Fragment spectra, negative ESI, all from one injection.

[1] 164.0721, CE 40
72.0093(396) = C2H2NO2- (C7H8 lost); 91.0555(33); 93.0342(26); 103.0552(55) = C8H7- (CH3NO2 lost); 121.0297(29); 147.0456(999) = C9H7O2- (NH3 lost); 148.0491(26); 164.0722(459) = C9H10NO2- precursor
Annotation: Tentatively Phenylalanine, NC(Cc1ccccc1)C(=O)O (C9H11NO2, [M-H]-). Class: Carboxylic acids and derivatives. Estimated probability 0.60. RT = 226 s.
Chance of each structure for C9H11NO2 [M-H]-: Phenylalanine, NC(Cc1ccccc1)C(=O)O: 60%; not listed: 40%

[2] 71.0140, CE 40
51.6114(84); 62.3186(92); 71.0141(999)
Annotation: Composition C3H3O2-; not identified further. This scan alone may not settle the call. RT = 210 s

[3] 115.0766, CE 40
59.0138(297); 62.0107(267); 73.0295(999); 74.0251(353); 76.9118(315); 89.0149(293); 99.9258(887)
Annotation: Likely formula C6H12O2 ([M-H]-, ion C6H11O2-). Some main peaks are unassigned, so the spectrum may be mixed. RT = 231 s

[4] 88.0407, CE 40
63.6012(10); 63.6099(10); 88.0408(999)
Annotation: Tentative composition C3H6NO2-. This scan alone may not settle the call. RT = 210 s

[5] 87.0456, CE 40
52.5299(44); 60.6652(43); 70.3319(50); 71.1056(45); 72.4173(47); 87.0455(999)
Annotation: Tentative composition C4H7O2-. Possibly formed in the source. RT = 228 s

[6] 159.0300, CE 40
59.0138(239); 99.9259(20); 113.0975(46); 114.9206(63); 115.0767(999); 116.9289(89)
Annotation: Composition C6H7O5-; not identified further. Some main peaks are unassigned, so the spectrum may be mixed. The spectrum may be mixed. RT = 225 s

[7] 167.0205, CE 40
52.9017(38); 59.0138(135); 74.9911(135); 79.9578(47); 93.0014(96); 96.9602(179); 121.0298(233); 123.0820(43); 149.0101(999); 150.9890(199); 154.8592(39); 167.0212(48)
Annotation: Mass differences fit H2O to 149.0101. Ranked ion formulas (unconfirmed): C5H11O2S2- 0.61; C5H3N4O3- 0.38. Under C5H11O2S2-: fragment formulas: 150.9890 C4H7O2S2-, 149.0101 C5H9OS2-, 93.0014 C2H5O2S-, 74.9911 C2H3OS-, 59.0138 C2H3O2-. RT = 223 s

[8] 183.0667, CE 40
57.0344(293) = C3H5O- (C6H6O3 lost); 59.0137(312) = C2H3O2- (C7H8O2 lost); 63.9690(69); 66.0735(60); 71.0504(70) = C4H7O- (C5H4O3 lost); 83.0508(200) = C5H7O- (C4H4O3 lost); 95.0868(84) = C7H11- (C2O4 lost); 96.9601(388); 111.0817(277) = C7H11O- (C2O3 lost); 123.0819(216); 139.0766(230) = C8H11O2- (CO2 lost); 139.1131(999); 183.0664(318) = C9H11O4- precursor
Annotation: Tentative composition C9H11O4-. This scan alone may not settle the call. Estimated probability 0.79. The spectrum may be mixed. RT = 228 s.
Chance of each structure for C9H12O4 [M-H]-: 4-methylidene-5-oxo-2-propyloxolane-3-carboxylic acid, C=C1C(=O)OC(CCC)C1C(=O)O: 14%; CCCC1OC(=O)C(C)=C1C(=O)O: 7%; 4-methylidene-5-oxo-3-propyloxolane-2-carboxylic acid, C=C1C(=O)OC(C(=O)O)C1CCC: 4%; not listed: 75%

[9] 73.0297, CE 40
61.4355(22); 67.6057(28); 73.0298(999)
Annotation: Tentative composition C3H5O2-. This scan alone may not settle the call. RT = 211 s

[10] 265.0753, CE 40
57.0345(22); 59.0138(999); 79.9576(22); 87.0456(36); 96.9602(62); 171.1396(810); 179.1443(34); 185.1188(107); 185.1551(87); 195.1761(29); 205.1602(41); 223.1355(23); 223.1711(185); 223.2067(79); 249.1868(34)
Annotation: Mass differences fit SO3 to 185.1188. By mass alone: 59.0138 C2H3O2-. RT = 218 s

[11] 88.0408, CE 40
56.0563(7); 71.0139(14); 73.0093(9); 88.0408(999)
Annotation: Likely formula C3H7NO2 ([M-H]-, ion C3H6NO2-). RT = 221 s

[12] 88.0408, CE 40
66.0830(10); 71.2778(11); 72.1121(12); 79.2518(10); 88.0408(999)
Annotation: Tentative composition C3H6NO2-. This scan alone may not settle the call. RT = 233 s

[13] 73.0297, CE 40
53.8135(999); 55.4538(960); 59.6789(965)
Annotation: Tentative composition C3H5O2-. This scan alone may not settle the call. Some main peaks are unassigned, so the spectrum may be mixed. RT = 218 s

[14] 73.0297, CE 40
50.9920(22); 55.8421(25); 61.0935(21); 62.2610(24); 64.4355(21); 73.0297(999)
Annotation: Tentative composition C3H5O2-. This scan alone may not settle the call. RT = 223 s

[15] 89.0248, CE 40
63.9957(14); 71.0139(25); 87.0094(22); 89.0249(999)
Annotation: Likely formula C3H6O3 ([M-H]-, ion C3H5O3-). RT = 219 s

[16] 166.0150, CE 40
79.9578(69); 89.0414(31); 92.0270(40); 122.0250(999) = C6H4NO2- (CO2 lost); 122.0615(161); 166.0150(99) = C7H4NO4- precursor
Annotation: Tentatively 4-Nitrobenzoic acid, O=C(O)c1ccc([N+](=O)[O-])cc1 (C7H5NO4, [M-H]-). Estimated probability 0.51. RT = 233 s.
Chance of each structure for C7H5NO4 [M-H]-: 4-Nitrobenzoic acid, O=C(O)c1ccc([N+](=O)[O-])cc1: 51%; 3-Nitrobenzoic acid, O=C(O)c1cccc([N+](=O)[O-])c1: 3%; not listed: 46%

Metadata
Organism or sample type: Mus musculus
MS platform: Thermo Q Exactive Plus Orbitrap
This injection: treatment: untreated; genotype: wild type; material: bone marrow-derived macrophages; chromatography: HILIC; XBridge Amide (100 x 4.6mm, 3.5um)
Title: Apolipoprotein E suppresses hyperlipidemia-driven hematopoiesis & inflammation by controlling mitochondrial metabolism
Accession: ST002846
